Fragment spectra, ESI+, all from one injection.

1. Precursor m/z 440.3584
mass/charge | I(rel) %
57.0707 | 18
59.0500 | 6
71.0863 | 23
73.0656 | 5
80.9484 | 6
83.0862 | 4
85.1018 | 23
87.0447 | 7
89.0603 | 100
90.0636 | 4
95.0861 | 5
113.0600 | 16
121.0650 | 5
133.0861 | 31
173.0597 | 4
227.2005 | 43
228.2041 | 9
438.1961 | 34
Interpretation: Small ions: 121.0650 C8H9O+, 113.0600 C6H9O2+, 89.0603 C4H9O2+, 87.0447 C4H7O2+, 85.1018 C6H13+, 73.0656 C4H9O+, 71.0863 C5H11+, 59.0500 C3H7O+. Possible markers: 89.0603 (polyethylene glycol unit). Formula: undetermined. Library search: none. Retention 1466 s.

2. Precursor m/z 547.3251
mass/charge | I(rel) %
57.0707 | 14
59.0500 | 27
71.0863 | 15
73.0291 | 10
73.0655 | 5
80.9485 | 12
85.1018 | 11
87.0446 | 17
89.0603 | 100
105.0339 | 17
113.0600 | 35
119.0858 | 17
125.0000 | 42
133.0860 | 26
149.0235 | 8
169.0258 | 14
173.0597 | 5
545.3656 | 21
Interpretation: Small ions: 119.0858 C9H11+, 113.0600 C6H9O2+, 89.0603 C4H9O2+, 87.0446 C4H7O2+, 85.1018 C6H13+, 73.0655 C4H9O+, 73.0291 C3H5O2+, 71.0863 C5H11+, 59.0500 C3H7O+, 57.0707 C4H9+. Possible markers: 89.0603 (polyethylene glycol unit). Formula: undetermined. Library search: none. Retention 1465 s.

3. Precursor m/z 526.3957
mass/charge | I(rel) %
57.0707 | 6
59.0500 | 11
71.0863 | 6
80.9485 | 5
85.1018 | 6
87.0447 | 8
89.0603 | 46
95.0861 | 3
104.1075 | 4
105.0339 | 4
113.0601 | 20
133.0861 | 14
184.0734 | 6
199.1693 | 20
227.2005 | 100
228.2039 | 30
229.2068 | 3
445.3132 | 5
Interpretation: Small ions: 113.0601 C6H9O2+, 89.0603 C4H9O2+, 87.0447 C4H7O2+, 85.1018 C6H13+, 71.0863 C5H11+, 59.0500 C3H7O+, 57.0707 C4H9+. Possible markers: 89.0603 (polyethylene glycol unit). Formula: undetermined. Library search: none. Retention 1464 s.

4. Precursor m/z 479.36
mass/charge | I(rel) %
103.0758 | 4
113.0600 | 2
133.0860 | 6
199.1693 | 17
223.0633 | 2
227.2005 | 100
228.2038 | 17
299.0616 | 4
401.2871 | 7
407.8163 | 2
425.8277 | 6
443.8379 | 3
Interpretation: Formula: undetermined. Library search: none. Retention 1466 s.

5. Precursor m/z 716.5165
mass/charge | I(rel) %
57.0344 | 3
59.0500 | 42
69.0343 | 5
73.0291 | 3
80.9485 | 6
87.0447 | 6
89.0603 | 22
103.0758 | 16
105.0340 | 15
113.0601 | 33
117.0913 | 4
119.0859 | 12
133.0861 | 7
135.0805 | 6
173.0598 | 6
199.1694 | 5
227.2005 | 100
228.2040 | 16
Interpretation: Small ions: 119.0859 C9H11+, 113.0601 C6H9O2+, 103.0758 C5H11O2+, 89.0603 C4H9O2+, 87.0447 C4H7O2+, 59.0500 C3H7O+. Possible markers: 89.0603 (polyethylene glycol unit). Formula: undetermined. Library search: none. Retention 1466 s.

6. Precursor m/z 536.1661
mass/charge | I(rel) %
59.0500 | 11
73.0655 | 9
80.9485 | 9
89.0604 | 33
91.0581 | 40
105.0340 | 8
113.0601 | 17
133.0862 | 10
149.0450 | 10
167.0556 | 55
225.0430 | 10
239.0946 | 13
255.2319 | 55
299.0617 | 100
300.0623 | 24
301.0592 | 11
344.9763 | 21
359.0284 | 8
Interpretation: Small ions: 149.0450 C5H9O5+, 113.0601 C6H9O2+, 89.0604 C4H9O2+, 73.0655 C4H9O+. Possible markers: 89.0604 (polyethylene glycol unit). Formula: undetermined. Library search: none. Retention 1466 s.

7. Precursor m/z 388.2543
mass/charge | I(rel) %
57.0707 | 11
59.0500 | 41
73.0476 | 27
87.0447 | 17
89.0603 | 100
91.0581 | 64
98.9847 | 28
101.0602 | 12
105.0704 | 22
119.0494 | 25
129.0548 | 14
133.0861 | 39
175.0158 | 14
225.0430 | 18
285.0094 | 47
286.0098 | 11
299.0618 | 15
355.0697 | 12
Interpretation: Small ions: 129.0548 C6H9O3+, 105.0704 C8H9+, 101.0602 C5H9O2+, 89.0603 C4H9O2+, 87.0447 C4H7O2+, 59.0500 C3H7O+, 57.0707 C4H9+. Possible markers: 89.0603 (polyethylene glycol unit). Formula: undetermined. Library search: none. Retention 1464 s.

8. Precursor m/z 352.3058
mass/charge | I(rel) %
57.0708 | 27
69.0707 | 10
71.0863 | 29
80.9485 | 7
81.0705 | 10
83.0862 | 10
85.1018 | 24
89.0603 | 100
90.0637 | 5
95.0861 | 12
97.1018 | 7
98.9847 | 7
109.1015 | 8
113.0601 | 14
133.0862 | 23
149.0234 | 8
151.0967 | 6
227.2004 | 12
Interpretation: Small ions: 113.0601 C6H9O2+, 109.1015 C8H13+, 97.1018 C7H13+, 95.0861 C7H11+, 89.0603 C4H9O2+, 85.1018 C6H13+, 83.0862 C6H11+, 81.0705 C6H9+, 71.0863 C5H11+, 69.0707 C5H9+. Possible markers: 89.0603 (polyethylene glycol unit). Formula: undetermined. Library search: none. Retention 1465 s.

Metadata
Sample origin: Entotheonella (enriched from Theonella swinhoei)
Acquired on: Q Exactive
Dataset: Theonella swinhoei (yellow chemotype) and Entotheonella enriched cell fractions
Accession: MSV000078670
